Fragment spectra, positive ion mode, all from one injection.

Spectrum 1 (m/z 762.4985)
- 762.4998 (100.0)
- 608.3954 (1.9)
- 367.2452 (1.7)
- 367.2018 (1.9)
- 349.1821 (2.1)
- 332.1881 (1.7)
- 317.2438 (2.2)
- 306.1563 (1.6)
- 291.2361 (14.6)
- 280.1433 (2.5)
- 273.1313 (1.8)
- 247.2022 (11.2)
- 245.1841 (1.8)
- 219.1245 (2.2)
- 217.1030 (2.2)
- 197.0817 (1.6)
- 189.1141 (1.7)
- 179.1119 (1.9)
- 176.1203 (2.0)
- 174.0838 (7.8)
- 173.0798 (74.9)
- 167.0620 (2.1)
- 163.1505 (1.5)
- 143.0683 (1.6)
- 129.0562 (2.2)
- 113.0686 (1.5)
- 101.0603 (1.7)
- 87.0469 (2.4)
Best ion formula, uncertain: C39H72NO13+. Retention time: 420 s.
Assigned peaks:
173.0798 C8H13O4+
762.4998 C39H72NO13+ precursor

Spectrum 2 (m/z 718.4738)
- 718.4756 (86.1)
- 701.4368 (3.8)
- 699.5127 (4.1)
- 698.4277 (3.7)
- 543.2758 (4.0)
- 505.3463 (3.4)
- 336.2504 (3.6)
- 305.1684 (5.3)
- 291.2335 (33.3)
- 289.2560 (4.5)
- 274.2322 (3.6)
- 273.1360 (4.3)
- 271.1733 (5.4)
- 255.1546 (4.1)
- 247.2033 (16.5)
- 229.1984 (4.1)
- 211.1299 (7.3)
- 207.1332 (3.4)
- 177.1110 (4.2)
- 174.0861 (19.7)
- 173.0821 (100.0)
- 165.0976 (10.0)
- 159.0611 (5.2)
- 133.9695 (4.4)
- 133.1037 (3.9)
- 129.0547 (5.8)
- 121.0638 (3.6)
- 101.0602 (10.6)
Best ion formula, uncertain: C37H68NO12+. A better scan would help confirm this. Retention time: 423 s.
Assigned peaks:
101.0602 C5H9O2+
129.0547 C6H9O3+
173.0821 C11H11NO+•
177.1110 C8H17O4+
291.2335 C19H31O2+

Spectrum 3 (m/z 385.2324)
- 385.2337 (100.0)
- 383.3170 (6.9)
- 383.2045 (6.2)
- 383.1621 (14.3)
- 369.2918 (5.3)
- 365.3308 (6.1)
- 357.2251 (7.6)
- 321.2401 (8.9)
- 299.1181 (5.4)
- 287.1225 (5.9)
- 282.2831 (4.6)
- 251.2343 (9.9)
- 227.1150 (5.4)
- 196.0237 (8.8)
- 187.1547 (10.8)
Best ion formula, uncertain: C22H34NaO4+. A better scan would help confirm this. Retention time: 468 s.

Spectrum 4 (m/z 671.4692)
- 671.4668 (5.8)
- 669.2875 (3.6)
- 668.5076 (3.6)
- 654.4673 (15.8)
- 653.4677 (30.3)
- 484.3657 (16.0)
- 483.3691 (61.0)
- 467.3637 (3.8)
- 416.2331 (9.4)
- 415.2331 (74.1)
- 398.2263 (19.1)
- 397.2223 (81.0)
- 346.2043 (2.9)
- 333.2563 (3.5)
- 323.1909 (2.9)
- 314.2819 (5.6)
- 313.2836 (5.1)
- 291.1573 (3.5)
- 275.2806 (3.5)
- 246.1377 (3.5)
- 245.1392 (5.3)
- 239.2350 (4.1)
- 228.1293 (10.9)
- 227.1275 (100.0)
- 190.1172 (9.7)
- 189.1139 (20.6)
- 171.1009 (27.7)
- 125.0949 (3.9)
Best ion formula, uncertain: C37H67O10+. Retention time: 484 s.
Assigned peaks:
171.1009 C9H15O3+
227.1275 C12H19O4+
239.2350 C16H31O+
245.1392 C12H21O5+
397.2223 C21H33O7+
415.2331 C21H35O8+
483.3691 C28H51O6+ loss of C9H16O4
654.4673 C37H66O9+•
671.4668 C37H67O10+ precursor

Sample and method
Source: Homo sapiens
Instrument: maXis
Preparation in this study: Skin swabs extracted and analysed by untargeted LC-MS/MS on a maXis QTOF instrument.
Clinical group: healthy
Material: skin swab
Study: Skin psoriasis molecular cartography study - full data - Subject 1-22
